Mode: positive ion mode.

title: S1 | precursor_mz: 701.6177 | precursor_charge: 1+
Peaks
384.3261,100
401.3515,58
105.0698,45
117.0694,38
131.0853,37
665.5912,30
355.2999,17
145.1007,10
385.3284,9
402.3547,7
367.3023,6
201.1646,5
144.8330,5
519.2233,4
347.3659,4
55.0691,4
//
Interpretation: [M+H]+ of C44H80N2O4; a weak lead is CCCCCCC(O)CCCCCCCCCCC(=O)NCc1cccc(CNC(=O)CCCCCCCCCCC(O)CCCCCC)c1 or something close to it. Likely class: Fatty Acyls. Eluted at 612 s.
Structure candidates for C44H80N2O4 [M+H]+, most likely first: CCCCCCC(O)CCCCCCCCCCC(=O)NCc1cccc(CNC(=O)CCCCCCCCCCC(O)CCCCCC)c1 (52%); other (48%)
Peak assignments: m/z 401.3515 C26H45N2O+; m/z 384.3261 C26H42NO+; m/z 355.2999 C25H39O+; m/z 347.3659 C25H47+; m/z 201.1646 C15H21+; m/z 145.1007 C11H13+; m/z 131.0853 C10H11+; m/z 117.0694 C9H9+; m/z 105.0698 C8H9+

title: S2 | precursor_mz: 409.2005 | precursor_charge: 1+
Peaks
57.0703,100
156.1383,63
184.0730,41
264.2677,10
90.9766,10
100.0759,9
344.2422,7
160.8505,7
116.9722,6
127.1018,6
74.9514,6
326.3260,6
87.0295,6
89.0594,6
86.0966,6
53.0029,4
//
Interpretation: No formula scored well. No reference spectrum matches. Eluted at 573 s.

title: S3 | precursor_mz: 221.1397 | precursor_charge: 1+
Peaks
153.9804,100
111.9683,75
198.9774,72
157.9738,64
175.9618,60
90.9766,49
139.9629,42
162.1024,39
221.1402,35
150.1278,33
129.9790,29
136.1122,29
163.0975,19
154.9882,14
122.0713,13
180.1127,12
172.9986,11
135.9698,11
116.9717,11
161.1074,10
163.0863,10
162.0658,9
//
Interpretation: Ion formula C11H17N4O+; adduct and structure open. This ion alone may not settle the call. Much of the strong signal is not assigned to this ion. Eluted at 771 s.

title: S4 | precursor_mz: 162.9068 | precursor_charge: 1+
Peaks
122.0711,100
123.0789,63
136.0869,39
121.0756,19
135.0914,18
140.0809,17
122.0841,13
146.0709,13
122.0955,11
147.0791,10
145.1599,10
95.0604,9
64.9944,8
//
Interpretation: No formula scored well. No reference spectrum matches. Eluted at 586 s.

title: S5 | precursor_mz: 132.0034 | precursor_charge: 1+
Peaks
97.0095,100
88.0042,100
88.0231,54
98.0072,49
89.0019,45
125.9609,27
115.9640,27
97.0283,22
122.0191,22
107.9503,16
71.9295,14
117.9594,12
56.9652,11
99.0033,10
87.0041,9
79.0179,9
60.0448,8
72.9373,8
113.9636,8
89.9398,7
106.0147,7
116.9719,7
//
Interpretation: No formula scored well. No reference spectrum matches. Eluted at 790 s.

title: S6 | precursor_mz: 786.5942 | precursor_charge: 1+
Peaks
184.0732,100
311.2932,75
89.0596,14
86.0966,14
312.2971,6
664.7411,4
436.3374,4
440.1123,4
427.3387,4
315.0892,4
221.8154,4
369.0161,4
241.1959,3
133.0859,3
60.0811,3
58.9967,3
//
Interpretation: No formula scored well. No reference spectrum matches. Eluted at 603 s.

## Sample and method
Organism or sample type: Homo sapiens
MS platform: Q Exactive
Study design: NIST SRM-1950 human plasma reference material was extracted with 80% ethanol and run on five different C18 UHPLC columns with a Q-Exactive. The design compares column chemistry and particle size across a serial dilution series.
Run details: dose: dilution factor 125; material: serum (NIST SRM 1950); extract: 80% ethanol; method: Luna 1.6 um C18 Polar
Project: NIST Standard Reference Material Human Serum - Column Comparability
Tags: GNPS, NIST, Serum, Chromatography
